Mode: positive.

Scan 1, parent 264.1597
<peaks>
264.1598 = 1000 (C15H22NO3+ precursor),
246.1122 = 66,
246.1509 = 32,
218.1176 = 25 (C13H16NO2+ (C2H6O lost)),
190.1229 = 21 (C12H16NO+ (C3H6O2 lost)),
86.0966 = 13 (C5H12N+),
204.1381 = 13 (C13H18NO+ (C2H4O2 lost)),
86.0603 = 11 (C4H8NO+),
204.1020 = 9 (C12H14NO2+ (C3H8O lost)),
176.1071 = 9 (C11H14NO+ (C4H8O2 lost)),
190.0862 = 9 (C11H12NO2+ (C4H10O lost)),
200.1064 = 8 (C13H14NO+ (C2H8O2 lost)),
246.0757 = 8,
120.0809 = 8 (C8H10N+),
182.0819 = 8 (C9H12NO3+ (C6H10 lost)),
228.1027 = 8,
119.0857 = 7 (C9H11+),
202.1229 = 7 (C13H16NO+ (C2H6O2 lost)),
232.0970 = 7,
232.1179 = 7,
220.1343 = 7 (C13H18NO2+ (C2H4O lost)),
202.0870 = 6 (C12H12NO2+ (C3H10O lost)),
218.1546 = 6 (C14H20NO+ (CH2O2 lost)),
128.0707 = 6 (C6H10NO2+),
110.0714 = 6,
228.1386 = 6 (C15H18NO+ (2 H2O lost)),
160.1125 = 6 (C11H14N+),
192.1022 = 6 (C11H14NO2+ (C4H8O lost))
</peaks>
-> The ion is C15H22NO3+. Estimated probability 0.95. Observed at 148 s.

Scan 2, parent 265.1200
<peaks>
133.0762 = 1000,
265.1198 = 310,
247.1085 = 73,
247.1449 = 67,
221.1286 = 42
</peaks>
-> Ranked ion formulas (unconfirmed): C14H13N6+ 0.12. Low-mass fragments fit 133.0762 C8H9N2+. Observed at 142 s.

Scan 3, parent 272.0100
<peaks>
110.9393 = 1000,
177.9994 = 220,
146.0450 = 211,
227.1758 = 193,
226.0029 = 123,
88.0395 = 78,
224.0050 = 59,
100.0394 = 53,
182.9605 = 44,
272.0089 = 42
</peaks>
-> No confident match or formula. Observed at 148 s.

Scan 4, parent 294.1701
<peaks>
294.1703 = 1000 (C16H24NO4+ precursor),
177.0762 = 82,
102.0552 = 78 (C4H8NO2+),
120.0810 = 44 (C8H10N+),
276.1604 = 42 (C16H22NO3+ (H2O lost)),
159.0654 = 31 (C7H11O4+),
141.0547 = 26 (C7H9O3+),
266.1392 = 25 (C14H20NO4+ (C2H4 lost)),
248.1271 = 25,
276.1255 = 23,
277.1185 = 21,
85.0287 = 19 (C4H5O2+),
234.1497 = 19 (C14H20NO2+ (C2H4O2 lost)),
248.1671 = 19,
84.0810 = 16 (C5H10N+),
230.1550 = 15 (C15H20NO+ (CH2O2 + H2O lost)),
86.0966 = 15 (C5H12N+),
276.0863 = 12,
258.1129 = 11,
111.0441 = 11 (C6H7O2+),
249.1244 = 11,
250.1806 = 10 (C15H24NO2+ (CO2 lost)),
95.0492 = 10 (C6H7O+),
96.0809 = 10 (C6H10N+),
276.1968 = 9,
107.0493 = 9 (C7H7O+),
182.0898 = 9,
248.0922 = 9
</peaks>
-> The ion is C16H24NO4+. This scan alone may not settle the call. Estimated probability 0.96. Observed at 156 s.

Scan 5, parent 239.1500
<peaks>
89.0599 = 1000 (C4H9O2+),
133.0861 = 397 (C6H13O3+),
221.1302 = 62,
193.1078 = 40 (C8H17O5+ (C2H6O lost))
</peaks>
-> Likely pentaethylene glycol, OCCOCCOCCOCCOCCO (C10H22O6, [M+H]+). Estimated probability 0.88. Observed at 134 s.
Chance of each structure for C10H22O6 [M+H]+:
pentaethylene glycol, OCCOCCOCCOCCOCCO, p=88%
none of these, p=12%

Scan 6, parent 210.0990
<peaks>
210.0987 = 1000 (C8H12N5O2+ precursor),
182.1040 = 55 (C7H12N5O+ (CO lost)),
195.0754 = 48 (C7H9N5O2+•),
192.1015 = 29,
101.0599 = 17 (C5H9O2+),
115.0754 = 16,
140.0457 = 14 (C5H6N3O2+ (C3H6N2 lost)),
153.0773 = 14 (C6H9N4O+ (C2H3NO lost)),
112.0506 = 12 (C4H6N3O+ (C4H6N2O lost)),
164.1066 = 12,
148.0756 = 8 (C7H8N4+•),
110.0712 = 8 (C5H8N3+),
85.0287 = 8 (C4H5O2+),
192.1384 = 8,
192.0658 = 8,
178.0487 = 7 (C7H6N4O2+•),
150.0549 = 7,
152.0695 = 7 (C6H8N4O+•),
143.0704 = 6,
166.0860 = 6 (C7H10N4O+•),
124.0503 = 6 (C5H6N3O+ (C3H6N2O lost)),
150.1276 = 5,
155.0928 = 5 (C6H11N4O+ (C2HNO lost)),
166.0722 = 5 (C6H8N5O+ (C2H4O lost)),
150.0914 = 5,
87.0441 = 5 (C4H7O2+)
</peaks>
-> Likely formula C8H11N5O2 ([M+H]+, ion C8H12N5O2+). Estimated probability 0.71. Observed at 134 s.
Chance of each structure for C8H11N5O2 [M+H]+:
8-hydroxy-6-imino-1,3,9-trimethylpurin-2-one, Cn1c(=N)c2nc(O)n(C)c2n(C)c1=O, p=13%
none of these, p=87%

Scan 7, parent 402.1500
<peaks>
144.0658 = 1000 (C6H10NO3+),
84.0447 = 816 (C4H6NO+),
130.0501 = 607 (C5H8NO3+),
155.0706 = 480 (C8H11O3+),
102.0551 = 317 (C4H8NO2+),
255.0977 = 307 (C11H15N2O5+),
111.0442 = 298 (C6H7O2+),
273.1082 = 286 (C11H17N2O6+),
168.0658 = 253 (C8H10NO3+),
241.0825 = 253 (C10H13N2O5+),
259.0931 = 250 (C10H15N2O6+),
99.0442 = 198 (C5H7O2+),
182.0815 = 189 (C9H12NO3+),
195.0770 = 188 (C9H11N2O3+),
213.0875 = 188 (C9H13N2O4+),
402.1491 = 173 (C16H24N3O9+ precursor),
87.0443 = 167 (C4H7O2+),
385.2081 = 165,
89.0599 = 148 (C4H9O2+),
113.0599 = 135 (C6H9O2+),
367.1018 = 134,
150.0553 = 134 (C8H8NO2+),
199.0970 = 124 (C10H15O4+),
196.0607 = 124 (C9H10NO4+),
228.0872 = 121 (C10H14NO5+),
349.0926 = 108,
81.0338 = 96 (C5H5O+),
83.0495 = 92 (C5H7O+)
</peaks>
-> Ion formula probably C16H24N3O9+. This scan alone may not settle the call. Estimated probability 0.67. Observed at 142 s.

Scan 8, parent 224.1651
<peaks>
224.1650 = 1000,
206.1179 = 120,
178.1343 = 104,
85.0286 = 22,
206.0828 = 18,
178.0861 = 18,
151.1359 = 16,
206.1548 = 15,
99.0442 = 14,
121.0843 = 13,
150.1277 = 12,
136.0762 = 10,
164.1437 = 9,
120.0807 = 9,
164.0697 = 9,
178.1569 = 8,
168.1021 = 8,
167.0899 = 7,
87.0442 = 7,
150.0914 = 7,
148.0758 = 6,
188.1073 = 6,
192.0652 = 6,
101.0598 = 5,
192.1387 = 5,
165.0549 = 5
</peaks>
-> Ion formula probably C13H22NO2+. This scan alone may not settle the call. Observed at 149 s.

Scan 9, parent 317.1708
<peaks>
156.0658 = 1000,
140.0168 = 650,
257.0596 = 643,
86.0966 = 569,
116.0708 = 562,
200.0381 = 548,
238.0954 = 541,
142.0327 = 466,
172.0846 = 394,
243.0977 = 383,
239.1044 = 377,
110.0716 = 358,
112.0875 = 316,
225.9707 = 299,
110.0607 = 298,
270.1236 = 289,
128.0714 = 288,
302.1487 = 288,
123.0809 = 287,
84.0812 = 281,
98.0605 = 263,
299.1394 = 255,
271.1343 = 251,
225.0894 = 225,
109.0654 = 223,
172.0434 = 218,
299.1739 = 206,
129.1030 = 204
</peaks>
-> Low-mass fragments fit 156.0658 C7H10NO3+, 129.1030 C6H13N2O+, 123.0809 C8H11O+, 116.0708 C5H10NO2+, 112.0875 C5H10N3+, 110.0716 C5H8N3+, 110.0607 C6H8NO+, 109.0654 C7H9O+, 98.0605 C5H8NO+, 86.0966 C5H12N+, 84.0812 C5H10N+. Commonly read as 110.0716 (histidine immonium), 86.0966 (leucine or isoleucine immonium), 84.0812 (lysine or pipecolate immonium), though other structures fit. Observed at 150 s.

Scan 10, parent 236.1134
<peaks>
159.0655 = 1000 (C7H11O4+ (C2H7NO2 lost)),
218.1186 = 119,
121.0764 = 80,
100.0758 = 74,
128.0366 = 61,
218.1526 = 50,
127.0317 = 46,
190.1221 = 44,
170.0469 = 44,
86.0966 = 42,
158.0802 = 41
</peaks>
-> Likely triacetin, CC(=O)OCC(COC(C)=O)OC(C)=O (C9H14O6, [M+NH4]+). Estimated probability 0.78. Observed at 146 s.
Chance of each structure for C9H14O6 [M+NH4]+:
triacetin, CC(=O)OCC(COC(C)=O)OC(C)=O, p=78%
1,1-diacetyloxypropan-2-yl acetate, CC(=O)OC(C)C(OC(C)=O)OC(C)=O, p=4%
none of these, p=18%

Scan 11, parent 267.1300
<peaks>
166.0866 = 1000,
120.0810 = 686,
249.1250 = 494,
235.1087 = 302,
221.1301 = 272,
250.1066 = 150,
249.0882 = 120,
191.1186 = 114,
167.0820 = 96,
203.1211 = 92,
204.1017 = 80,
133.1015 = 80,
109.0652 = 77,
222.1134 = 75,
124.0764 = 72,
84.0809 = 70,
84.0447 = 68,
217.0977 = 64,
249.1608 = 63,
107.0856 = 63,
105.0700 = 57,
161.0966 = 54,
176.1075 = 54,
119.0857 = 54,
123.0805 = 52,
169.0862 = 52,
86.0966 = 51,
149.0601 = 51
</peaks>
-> Low-mass fragments fit 124.0764 C7H10NO+, 123.0805 C8H11O+, 109.0652 C7H9O+, 107.0856 C8H11+, 86.0966 C5H12N+, 84.0809 C5H10N+, 84.0447 C4H6NO+. Observed at 155 s.

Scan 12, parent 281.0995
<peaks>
136.0620 = 1000 (C5H6N5+),
162.0413 = 720 (C6H4N5O+),
120.0657 = 98 (C4H10NO3+),
281.0999 = 93 (C10H13N6O4+ precursor),
263.1387 = 40
</peaks>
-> Tentatively 3-hydroxy-2-(7H-purin-6-ylcarbamoylamino)butanoic acid, CC(O)C(NC(=O)Nc1ncnc2nc[nH]c12)C(=O)O (C10H12N6O4, [M+H]+). Estimated probability 0.66. Observed at 144 s.
Chance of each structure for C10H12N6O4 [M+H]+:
3-hydroxy-2-(7H-purin-6-ylcarbamoylamino)butanoic acid, CC(O)C(NC(=O)Nc1ncnc2nc[nH]c12)C(=O)O, p=66%
none of these, p=34%

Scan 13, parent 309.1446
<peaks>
309.1448 = 1000 (C15H21N2O5+ precursor),
291.1340 = 250 (C15H19N2O4+ (H2O lost)),
277.1187 = 105 (C14H17N2O4+ (CH4O lost)),
117.0547 = 85 (C5H9O3+),
259.1083 = 66 (C14H15N2O3+ (CH6O2 lost)),
291.0979 = 57,
263.1404 = 54 (C14H19N2O3+ (CH2O2 lost)),
273.1234 = 51 (C15H17N2O3+ (2 H2O lost)),
292.1193 = 50 (C15H18NO5+ (NH3 lost)),
84.0810 = 44 (C5H10N+),
247.1459 = 43,
246.1124 = 41 (C14H16NO3+ (CH5NO2 lost)),
86.0966 = 39 (C5H12N+),
233.1287 = 33 (C13H17N2O2+ (C2H4O3 lost)),
249.1233 = 32 (C13H17N2O3+ (C2H4O2 lost)),
113.0602 = 31 (C6H9O2+),
263.1020 = 30,
274.1060 = 30,
135.0478 = 28,
291.1710 = 28,
218.1192 = 28,
204.1018 = 27 (C12H14NO2+),
124.0757 = 27 (C7H10NO+),
248.1306 = 27,
176.1076 = 26 (C11H14NO+),
265.1558 = 26 (C14H21N2O3+ (CO2 lost)),
136.0760 = 25 (C8H10NO+),
157.1016 = 24 (C12H13+)
</peaks>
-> Ion formula probably C15H21N2O5+. This scan alone may not settle the call. Estimated probability 0.85. Observed at 154 s.

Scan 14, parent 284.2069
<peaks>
239.1493 = 1000 (C10H23O6+ (C2H7N lost)),
89.0599 = 625 (C4H9O2+),
133.0861 = 565 (C6H13O3+),
177.1124 = 95,
151.0968 = 53 (C6H15O4+),
195.1233 = 41 (C8H19O5+ (C4H11NO lost))
</peaks>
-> Tentatively 3,6,9,12,15-Pentaoxaheptadecan-1-ol, CCOCCOCCOCCOCCOCCO (C12H26O6, [M+NH4]+). Likely class: Organooxygen compounds. Estimated probability 0.55. Observed at 138 s.
Chance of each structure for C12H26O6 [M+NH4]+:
3,6,9,12,15-Pentaoxaheptadecan-1-ol, CCOCCOCCOCCOCCOCCO, p=55%
none of these, p=45%

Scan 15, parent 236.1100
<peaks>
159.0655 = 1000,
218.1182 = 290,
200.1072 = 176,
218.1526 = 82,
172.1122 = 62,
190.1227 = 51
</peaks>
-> Low-mass fragments fit 172.1122 C12H14N+. Observed at 137 s.

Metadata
Source given for the study: environmental samples
Instrument: Q Exactive
Study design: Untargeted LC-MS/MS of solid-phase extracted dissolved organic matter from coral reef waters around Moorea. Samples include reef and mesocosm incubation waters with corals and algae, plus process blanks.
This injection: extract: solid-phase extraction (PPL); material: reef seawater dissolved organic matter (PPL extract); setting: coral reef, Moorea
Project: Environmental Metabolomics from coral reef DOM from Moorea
